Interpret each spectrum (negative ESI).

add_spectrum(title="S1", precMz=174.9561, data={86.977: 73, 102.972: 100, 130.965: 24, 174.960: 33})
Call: Reads as calcium adduct ion (CaC4H2NO3Na-). Elutes at 487 s. Collision energy 10.

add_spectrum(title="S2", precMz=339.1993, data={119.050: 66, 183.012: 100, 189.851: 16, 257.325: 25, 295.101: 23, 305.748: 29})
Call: Candidate ion formulas, none certain: C19H31O3S- (score 0.22, explains 49%). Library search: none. Elutes at 554 s. Collision energy 10.

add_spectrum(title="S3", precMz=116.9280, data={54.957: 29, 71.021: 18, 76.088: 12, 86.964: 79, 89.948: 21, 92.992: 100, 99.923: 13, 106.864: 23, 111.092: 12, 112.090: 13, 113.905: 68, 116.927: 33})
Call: No formula scored well. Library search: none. Elutes at 504 s. Collision energy 10.

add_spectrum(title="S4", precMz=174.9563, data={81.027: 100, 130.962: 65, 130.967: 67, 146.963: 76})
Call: Likely inorganic or metal-containing ion. This scan alone may not settle the call. Elutes at 494 s. Collision energy 10.

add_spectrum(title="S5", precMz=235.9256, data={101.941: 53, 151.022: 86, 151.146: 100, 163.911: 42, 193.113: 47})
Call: Likely inorganic or metal-containing ion. This scan alone may not settle the call. Elutes at 489 s. Collision energy 10.

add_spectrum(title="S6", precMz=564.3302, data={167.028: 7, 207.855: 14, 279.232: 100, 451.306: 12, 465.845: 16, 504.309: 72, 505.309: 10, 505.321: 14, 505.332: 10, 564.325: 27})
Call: Neutral losses: C2H4O2 to 504.309. No formula scored well. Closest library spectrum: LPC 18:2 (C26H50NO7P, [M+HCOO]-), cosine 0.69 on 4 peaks; too weak to name it. Elutes at 523 s. Collision energy 10.

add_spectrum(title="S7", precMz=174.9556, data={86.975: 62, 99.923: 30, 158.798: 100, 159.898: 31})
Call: Tentative composition CH5O6P2-. Some main peaks are unassigned, so the spectrum may be mixed. Elutes at 492 s. Collision energy 10.

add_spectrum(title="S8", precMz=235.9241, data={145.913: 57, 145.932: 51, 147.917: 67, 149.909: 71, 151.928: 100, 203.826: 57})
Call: Likely inorganic or metal-containing ion. This scan alone may not settle the call. Elutes at 479 s. Collision energy 10.

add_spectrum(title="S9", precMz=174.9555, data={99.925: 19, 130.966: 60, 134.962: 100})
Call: Tentative composition CH5O6P2-. Elutes at 526 s. Collision energy 10.

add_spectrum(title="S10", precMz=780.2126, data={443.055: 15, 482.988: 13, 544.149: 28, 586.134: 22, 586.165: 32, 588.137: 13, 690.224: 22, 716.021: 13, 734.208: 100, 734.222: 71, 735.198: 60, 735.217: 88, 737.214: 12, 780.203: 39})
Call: Neutral losses: HNCO to 737.214, CH3NO to 735.198, CH2O2 to 734.208. No formula scored well. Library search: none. Elutes at 477 s. Collision energy 10.

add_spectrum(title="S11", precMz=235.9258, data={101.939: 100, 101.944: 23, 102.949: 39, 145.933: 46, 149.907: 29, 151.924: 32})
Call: Likely inorganic or metal-containing ion. Elutes at 482 s. Collision energy 10.

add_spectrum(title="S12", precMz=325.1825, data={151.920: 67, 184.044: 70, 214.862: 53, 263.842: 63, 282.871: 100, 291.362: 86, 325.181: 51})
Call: Ion formula C18H29O3S-; adduct and structure open. This scan alone may not settle the call. Some main peaks are unassigned, so the spectrum may be mixed. Elutes at 558 s. Collision energy 10.

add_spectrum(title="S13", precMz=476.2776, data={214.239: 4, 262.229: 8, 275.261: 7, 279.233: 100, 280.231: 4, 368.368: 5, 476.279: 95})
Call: Candidate ion formulas, none certain: C23H43NO7P- (score 0.16, explains 81%). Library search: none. Elutes at 521 s. Collision energy 10.

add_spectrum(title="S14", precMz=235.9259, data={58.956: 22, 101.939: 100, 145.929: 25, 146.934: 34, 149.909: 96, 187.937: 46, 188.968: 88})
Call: Likely inorganic or metal-containing ion. This scan alone may not settle the call. Elutes at 491 s. Collision energy 10.

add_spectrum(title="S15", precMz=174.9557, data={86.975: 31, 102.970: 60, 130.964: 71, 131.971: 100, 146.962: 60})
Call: Likely inorganic or metal-containing ion. Elutes at 498 s. Collision energy 10.

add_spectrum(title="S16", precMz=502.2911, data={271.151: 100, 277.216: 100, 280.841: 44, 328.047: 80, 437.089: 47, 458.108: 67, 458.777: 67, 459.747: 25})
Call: Tentative composition C25H45NO7P-. Some main peaks are unassigned, so the spectrum may be mixed. Elutes at 492 s. Collision energy 10.

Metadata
Instrument: Waters SYNAPT G2-S
